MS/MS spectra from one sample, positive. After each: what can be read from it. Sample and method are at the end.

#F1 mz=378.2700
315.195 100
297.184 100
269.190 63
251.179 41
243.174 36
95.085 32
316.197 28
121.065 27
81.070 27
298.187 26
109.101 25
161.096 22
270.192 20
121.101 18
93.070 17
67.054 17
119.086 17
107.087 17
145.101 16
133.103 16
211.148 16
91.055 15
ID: Small ions: 145.101 C11H13+, 121.101 C9H13+, 119.086 C9H11+, 109.101 C8H13+, 107.087 C8H11+, 95.085 C7H11+, 93.070 C7H9+, 91.055 C7H7+, 81.070 C6H9+, 67.054 C5H7+. Retention 4.0 min.

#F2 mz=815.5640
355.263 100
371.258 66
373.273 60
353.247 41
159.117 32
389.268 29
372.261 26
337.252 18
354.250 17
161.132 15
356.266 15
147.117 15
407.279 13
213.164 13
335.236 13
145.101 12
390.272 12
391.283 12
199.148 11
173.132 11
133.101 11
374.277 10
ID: Small ions: 173.132 C13H17+, 161.132 C12H17+, 159.117 C12H15+, 147.117 C11H15+, 145.101 C11H13+, 133.101 C10H13+. Retention 4.1 min.

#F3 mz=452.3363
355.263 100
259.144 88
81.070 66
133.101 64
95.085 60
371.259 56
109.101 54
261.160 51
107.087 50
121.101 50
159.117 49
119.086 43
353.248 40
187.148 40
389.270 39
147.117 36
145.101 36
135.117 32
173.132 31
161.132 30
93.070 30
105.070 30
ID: Ion formula probably C26H46NO5+. Retention 4.1 min.
Assigned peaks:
- m/z 389.270 C24H37O4+ (loss of C2H9NO)
- m/z 371.259 C24H35O3+ (loss of C2H11NO2)
- m/z 355.263 C24H35O2+ (loss of C2H11NO3)
- m/z 353.248 C24H33O2+ (loss of C2H13NO3)
- m/z 187.148 C14H19+
- m/z 173.132 C13H17+
- m/z 161.132 C12H17+
- m/z 159.117 C12H15+
- m/z 147.117 C11H15+
- m/z 145.101 C11H13+
- m/z 135.117 C10H15+
- m/z 133.101 C10H13+
- m/z 121.101 C9H13+
- m/z 119.086 C9H11+
- m/z 109.101 C8H13+
- m/z 107.087 C8H11+
- m/z 105.070 C8H9+
- m/z 95.085 C7H11+
- m/z 93.070 C7H9+
- m/z 81.070 C6H9+

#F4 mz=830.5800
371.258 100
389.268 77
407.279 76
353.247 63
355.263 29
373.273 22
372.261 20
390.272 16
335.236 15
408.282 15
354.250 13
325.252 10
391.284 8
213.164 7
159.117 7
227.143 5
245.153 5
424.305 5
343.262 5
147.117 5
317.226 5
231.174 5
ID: Tentatively 3-alpha-7-beta-12-keto, CC(CCC(=O)O)C1CCC2C3C(O)CC4CC(O)CCC4(C)C3CC(=O)C12C (C24H38O5, [2M+NH4]+). This ion alone may not settle the call. Retention 4.1 min.
Assigned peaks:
- m/z 424.305 C24H42NO5+
- m/z 407.279 C24H39O5+
- m/z 391.284 C24H39O4+
- m/z 389.268 C24H37O4+
- m/z 373.273 C24H37O3+
- m/z 371.258 C24H35O3+
- m/z 355.263 C24H35O2+
- m/z 353.247 C24H33O2+
- m/z 343.262 C23H35O2+
- m/z 335.236 C24H31O+
- m/z 325.252 C23H33O+
- m/z 317.226 C24H29+
- m/z 245.153 C16H21O2+
- m/z 231.174 C16H23O+
- m/z 227.143 C16H19O+
- m/z 213.164 C16H21+
- m/z 159.117 C12H15+
- m/z 147.117 C11H15+

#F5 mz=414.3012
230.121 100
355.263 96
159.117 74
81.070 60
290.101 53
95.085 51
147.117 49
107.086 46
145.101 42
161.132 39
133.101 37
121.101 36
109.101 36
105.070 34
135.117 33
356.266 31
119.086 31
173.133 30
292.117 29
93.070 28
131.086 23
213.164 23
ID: Ion formula C26H40NO3+; adduct and structure open. Class: Steroids and steroid derivatives. Retention 4.1 min.
Assigned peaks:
- m/z 355.263 C24H35O2+ (loss of C2H5NO)
- m/z 213.164 C16H21+
- m/z 173.133 C13H17+
- m/z 161.132 C12H17+
- m/z 159.117 C12H15+
- m/z 147.117 C11H15+
- m/z 145.101 C11H13+
- m/z 135.117 C10H15+
- m/z 133.101 C10H13+
- m/z 131.086 C10H11+
- m/z 121.101 C9H13+
- m/z 119.086 C9H11+
- m/z 109.101 C8H13+
- m/z 107.086 C8H11+
- m/z 105.070 C8H9+
- m/z 95.085 C7H11+
- m/z 93.070 C7H9+
- m/z 81.070 C6H9+

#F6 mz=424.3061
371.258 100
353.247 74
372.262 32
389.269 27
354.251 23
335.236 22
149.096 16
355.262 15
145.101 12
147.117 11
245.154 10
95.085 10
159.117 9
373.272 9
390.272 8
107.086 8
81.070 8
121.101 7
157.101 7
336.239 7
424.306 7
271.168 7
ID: Likely 3-alpha-7-beta-12-keto, CC(CCC(=O)O)C1CCC2C3C(O)CC4CC(O)CCC4(C)C3CC(=O)C12C or a close isomer (C24H38O5, [M+NH4]+). Retention 4.2 min.
Assigned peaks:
- m/z 424.306 C24H42NO5+ (precursor)
- m/z 389.269 C24H37O4+ (loss of H2O + NH3)
- m/z 371.258 C24H35O3+ (loss of 2 H2O + NH3)
- m/z 353.247 C24H33O2+ (loss of H9NO3)
- m/z 335.236 C24H31O+ (loss of H11NO4)
- m/z 159.117 C12H15+
- m/z 157.101 C12H13+
- m/z 149.096 C10H13O+
- m/z 147.117 C11H15+
- m/z 145.101 C11H13+
- m/z 121.101 C9H13+
- m/z 107.086 C8H11+
- m/z 95.085 C7H11+
- m/z 81.070 C6H9+
Candidates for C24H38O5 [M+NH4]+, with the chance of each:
- 3-alpha-7-beta-12-keto, CC(CCC(=O)O)C1CCC2C3C(O)CC4CC(O)CCC4(C)C3CC(=O)C12C, p=0.45
- CC(CCC(=O)O)C1CCC2C3C(=O)C(O)C4CC(O)CCC4(C)C3CCC12C, p=0.05
- 3alpha,12beta-Dihydroxy-11-oxo-5beta-cholan-24-oic Acid, CC(CCC(=O)O)C1CCC2C3CCC4CC(O)CCC4(C)C3C(=O)C(O)C12C, p=0.04
- CC(CCC(=O)O)C1CCC2C3OC(=O)CC4CC(O)CCC4(C)C3CCC12C, p=0.03
- CC(CCC(=O)O)C1CC(=O)C2C3CCC4CC(O)CCC4(C)C3CC(O)C12C, p=0.03
- other, p=0.40

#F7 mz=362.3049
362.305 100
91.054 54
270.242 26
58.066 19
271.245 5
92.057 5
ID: Likely C[N+](C)(CCCCCCCCCCCCCC(=O)O)Cc1ccccc1 or a close isomer (C23H40NO2, [M]+). Retention 4.4 min.
Assigned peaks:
- m/z 362.305 C23H40NO2+ (precursor)
- m/z 270.242 C16H32NO2+ (loss of C7H8)
- m/z 91.054 C7H7+
- m/z 58.066 C3H8N+
Candidates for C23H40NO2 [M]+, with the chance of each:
- C[N+](C)(CCCCCCCCCCCCCC(=O)O)Cc1ccccc1, p=0.77
- other, p=0.23

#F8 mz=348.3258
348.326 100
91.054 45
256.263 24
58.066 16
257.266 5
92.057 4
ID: C23H42NO+; most likely C23H42NO as [M]+. No structure assigned. Class: Benzene and substituted derivatives. Retention 4.4 min.
Assigned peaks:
- m/z 348.326 C23H42NO+ (precursor)
- m/z 256.263 C16H34NO+ (loss of C7H8)
- m/z 91.054 C7H7+
- m/z 58.066 C3H8N+
Candidates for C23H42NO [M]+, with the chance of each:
- CCCCCCCCCCCCC(O)C[N+](C)(C)Cc1ccccc1 (in silico), p=0.16
- other, p=0.84

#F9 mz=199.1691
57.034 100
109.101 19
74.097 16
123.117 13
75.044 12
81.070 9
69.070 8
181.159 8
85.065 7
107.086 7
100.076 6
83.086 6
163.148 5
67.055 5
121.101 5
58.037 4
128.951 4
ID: C12H23O2+; most likely C12H22O2 as [M+H]+. No structure assigned. Retention 4.4 min.
Assigned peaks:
- m/z 181.159 C12H21O+ (loss of H2O)
- m/z 163.148 C12H19+ (loss of 2 H2O)
- m/z 123.117 C9H15+ (loss of C3H8O2)
- m/z 121.101 C9H13+ (loss of C3H10O2)
- m/z 109.101 C8H13+ (loss of C4H10O2)
- m/z 107.086 C8H11+ (loss of C4H12O2)
- m/z 85.065 C5H9O+
- m/z 83.086 C6H11+
- m/z 81.070 C6H9+
- m/z 75.044 C3H7O2+
- m/z 69.070 C5H9+
- m/z 67.055 C5H7+
- m/z 57.034 C3H5O+

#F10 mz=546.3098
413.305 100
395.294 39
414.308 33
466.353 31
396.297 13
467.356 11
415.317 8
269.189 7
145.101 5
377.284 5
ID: Ion formula probably C27H48NO8S+. This scan alone may not settle the call. Retention 4.5 min.

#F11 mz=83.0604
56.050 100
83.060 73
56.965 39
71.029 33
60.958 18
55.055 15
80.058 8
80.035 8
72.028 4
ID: Ion formula C4H7N2+; adduct and structure open. This scan alone may not settle the call. Retention 4.5 min.

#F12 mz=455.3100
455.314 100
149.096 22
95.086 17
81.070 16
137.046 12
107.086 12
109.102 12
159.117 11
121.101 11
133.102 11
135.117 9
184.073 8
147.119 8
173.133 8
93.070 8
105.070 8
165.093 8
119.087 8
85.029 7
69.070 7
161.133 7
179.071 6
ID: Small ions: 173.133 C13H17+, 161.133 C12H17+, 159.117 C12H15+, 135.117 C10H15+, 133.102 C10H13+, 121.101 C9H13+, 107.086 C8H11+, 105.070 C8H9+, 95.086 C7H11+, 93.070 C7H9+, 85.029 C4H5O2+, 81.070 C6H9+, 69.070 C5H9+. Retention 4.6 min.

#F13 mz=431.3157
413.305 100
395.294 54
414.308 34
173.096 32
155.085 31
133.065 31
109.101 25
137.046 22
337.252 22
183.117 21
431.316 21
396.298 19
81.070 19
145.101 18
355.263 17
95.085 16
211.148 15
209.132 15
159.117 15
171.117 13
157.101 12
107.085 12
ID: Ion formula C27H43O4+; adduct and structure open. This scan alone may not settle the call. Retention 4.6 min.
Assigned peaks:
- m/z 431.316 C27H43O4+ (precursor)
- m/z 413.305 C27H41O3+ (loss of H2O)
- m/z 395.294 C27H39O2+ (loss of 2 H2O)
- m/z 355.263 C24H35O2+ (loss of C3H8O2)
- m/z 337.252 C24H33O+ (loss of C3H10O3)
- m/z 211.148 C16H19+
- m/z 209.132 C16H17+
- m/z 183.117 C14H15+
- m/z 173.096 C12H13O+
- m/z 171.117 C13H15+
- m/z 159.117 C12H15+
- m/z 157.101 C12H13+
- m/z 155.085 C12H11+
- m/z 145.101 C11H13+
- m/z 133.065 C9H9O+
- m/z 109.101 C8H13+
- m/z 107.085 C8H11+
- m/z 95.085 C7H11+
- m/z 81.070 C6H9+

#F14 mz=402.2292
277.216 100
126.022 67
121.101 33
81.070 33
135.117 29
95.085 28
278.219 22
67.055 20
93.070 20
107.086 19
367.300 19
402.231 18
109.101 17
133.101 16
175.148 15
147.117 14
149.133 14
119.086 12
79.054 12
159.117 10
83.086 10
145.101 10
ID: A weak lead: FA 18:3;O amide of taurine, C20H35NO5S, [M+H]+. Retention 4.7 min.
Assigned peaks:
- m/z 402.231 C20H36NO5S+ (precursor)
- m/z 277.216 C18H29O2+
- m/z 175.148 C13H19+
- m/z 159.117 C12H15+
- m/z 149.133 C11H17+
- m/z 147.117 C11H15+
- m/z 145.101 C11H13+
- m/z 135.117 C10H15+
- m/z 133.101 C10H13+
- m/z 126.022 C2H8NO3S+
- m/z 121.101 C9H13+
- m/z 119.086 C9H11+
- m/z 109.101 C8H13+
- m/z 107.086 C8H11+
- m/z 95.085 C7H11+
- m/z 93.070 C7H9+
- m/z 83.086 C6H11+
- m/z 81.070 C6H9+
- m/z 79.054 C6H7+
- m/z 67.055 C5H7+

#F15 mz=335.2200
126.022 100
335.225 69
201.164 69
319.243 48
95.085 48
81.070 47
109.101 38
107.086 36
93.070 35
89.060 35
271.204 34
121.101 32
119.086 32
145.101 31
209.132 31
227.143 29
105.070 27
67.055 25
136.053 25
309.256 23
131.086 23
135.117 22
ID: Neutral losses: CH2O2 + H2O to 271.204. Small ions: 145.101 C11H13+, 135.117 C10H15+, 131.086 C10H11+, 121.101 C9H13+, 119.086 C9H11+, 109.101 C8H13+, 107.086 C8H11+, 105.070 C8H9+, 95.085 C7H11+, 93.070 C7H9+, 89.060 C4H9O2+, 81.070 C6H9+, 67.055 C5H7+. Retention 4.8 min.

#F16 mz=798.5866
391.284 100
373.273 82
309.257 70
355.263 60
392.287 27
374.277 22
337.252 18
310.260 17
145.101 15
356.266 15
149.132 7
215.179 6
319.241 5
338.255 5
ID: Likely 12-Ketolithocholic acid, CC(CCC(=O)O)C1CCC2C3CCC4CC(O)CCC4(C)C3CC(=O)C12C or a close isomer (C24H38O4, [2M+NH4]+). This ion alone may not settle the call. Retention 4.8 min.
Assigned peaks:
- m/z 391.284 C24H39O4+
- m/z 373.273 C24H37O3+
- m/z 355.263 C24H35O2+
- m/z 337.252 C24H33O+
- m/z 319.241 C24H31+
- m/z 309.257 C23H33+
- m/z 215.179 C16H23+
- m/z 149.132 C11H17+
- m/z 145.101 C11H13+

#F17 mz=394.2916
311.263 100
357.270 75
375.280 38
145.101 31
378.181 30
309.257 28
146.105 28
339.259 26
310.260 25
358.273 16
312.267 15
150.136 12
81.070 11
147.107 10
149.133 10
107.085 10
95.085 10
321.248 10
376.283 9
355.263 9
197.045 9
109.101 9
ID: Small ions: 149.133 C11H17+, 145.101 C11H13+, 109.101 C8H13+, 107.085 C8H11+, 95.085 C7H11+, 81.070 C6H9+. Retention 4.8 min.

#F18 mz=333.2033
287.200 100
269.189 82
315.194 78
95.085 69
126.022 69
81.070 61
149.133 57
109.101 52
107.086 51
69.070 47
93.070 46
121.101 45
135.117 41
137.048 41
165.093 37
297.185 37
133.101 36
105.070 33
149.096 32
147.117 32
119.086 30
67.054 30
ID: Neutral losses: H2O to 315.194, CH2O2 to 287.200. Small ions: 149.133 C11H17+, 147.117 C11H15+, 135.117 C10H15+, 133.101 C10H13+, 121.101 C9H13+, 119.086 C9H11+, 109.101 C8H13+, 107.086 C8H11+, 105.070 C8H9+, 95.085 C7H11+, 93.070 C7H9+, 81.070 C6H9+, 69.070 C5H9+, 67.054 C5H7+. Candidate ion formulas, none certain: C18H30NaO4+ (81% of fragment height). Retention 4.9 min.

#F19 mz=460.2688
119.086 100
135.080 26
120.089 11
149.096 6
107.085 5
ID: Small ions: 119.086 C9H11+. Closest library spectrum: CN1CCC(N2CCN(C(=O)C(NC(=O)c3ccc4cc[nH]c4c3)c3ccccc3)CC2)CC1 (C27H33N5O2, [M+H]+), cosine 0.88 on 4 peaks; too weak to name it. Retention 4.9 min.

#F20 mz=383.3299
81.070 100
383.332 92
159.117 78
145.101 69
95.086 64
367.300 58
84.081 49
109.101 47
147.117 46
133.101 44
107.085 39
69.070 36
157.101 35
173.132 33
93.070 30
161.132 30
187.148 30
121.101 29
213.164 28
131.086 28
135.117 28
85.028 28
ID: Small ions: 173.132 C13H17+, 161.132 C12H17+, 159.117 C12H15+, 157.101 C12H13+, 147.117 C11H15+, 145.101 C11H13+, 135.117 C10H15+, 133.101 C10H13+, 131.086 C10H11+, 121.101 C9H13+, 109.101 C8H13+, 107.085 C8H11+, 95.086 C7H11+, 93.070 C7H9+, 85.028 C4H5O2+, 84.081 C5H10N+, 81.070 C6H9+, 69.070 C5H9+. Retention 4.9 min.

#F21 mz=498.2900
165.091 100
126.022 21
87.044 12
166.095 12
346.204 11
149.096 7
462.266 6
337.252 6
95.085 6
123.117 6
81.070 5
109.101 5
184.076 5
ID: C26H44NO6S+; most likely C26H43NO6S as [M+H]+. No structure assigned. Retention 4.9 min.
Assigned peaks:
- m/z 462.266 C26H40NO4S+ (loss of 2 H2O)
- m/z 346.204 C17H32NO4S+
- m/z 337.252 C24H33O+
- m/z 184.076 C12H10NO+
- m/z 165.091 C10H13O2+
- m/z 149.096 C10H13O+
- m/z 126.022 C2H8NO3S+
- m/z 123.117 C9H15+
- m/z 109.101 C8H13+
- m/z 95.085 C7H11+
- m/z 87.044 C4H7O2+
- m/z 81.070 C6H9+
Candidates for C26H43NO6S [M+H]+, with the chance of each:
- Cc1c(C)c2c(c(C)c1O)CCC(C)(CCCC(C)CCCC(C)C(=O)NCCS(=O)(=O)O)O2 (in silico), p=0.15
- other, p=0.85

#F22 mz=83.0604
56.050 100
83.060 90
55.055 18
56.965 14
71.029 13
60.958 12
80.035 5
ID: Tentatively Fomepizole, Cc1cn[nH]c1 (C4H6N2, [M+H]+). Class: Azoles. Retention 5.0 min.
Assigned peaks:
- m/z 83.060 C4H7N2+ (precursor)
- m/z 56.050 C3H6N+ (loss of HCN)
Candidates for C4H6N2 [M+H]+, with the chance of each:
- Fomepizole, Cc1cn[nH]c1, p=0.65
- 4-methylimidazole, Cc1cnc[nH]1, p=0.07
- other, p=0.28

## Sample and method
Organism or sample type: Mus musculus
Acquired on: Q Exactive
Sample metadata: treatment: air (control); method: RPLC positive mode Q Exactive; material: feces; time: age 16 weeks; medium: high-fat diet; health: healthy; genotype: Ldlr knockout
Dataset: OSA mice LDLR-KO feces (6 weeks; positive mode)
